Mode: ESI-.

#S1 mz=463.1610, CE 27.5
{59.014, 11} (C2H3O2-); {71.014, 5} (C3H3O2-); {73.029, 6} (C3H5O2-); {121.029, 4} (C7H5O2-); {132.058, 4}; {164.048, 4}; {169.066, 4} (C12H9O-); {170.073, 4}; {185.060, 4}; {185.097, 10} (C13H13O-); {187.113, 5} (C13H15O-); {199.077, 7} (C13H11O2-); {200.084, 5}; {215.107, 12} (C14H15O2-); {259.097, 100} (C15H15O4-); {260.100, 7}; {300.026, 5}; {301.108, 4}
Likely formula C23H28O10 ([M-H]-, ion C23H27O10-).

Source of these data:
Study organism: Ficus carica
MS platform: Q Exactive
Data set: Reference metabolome of Ficus carica, several tissues, redundant spectra removed
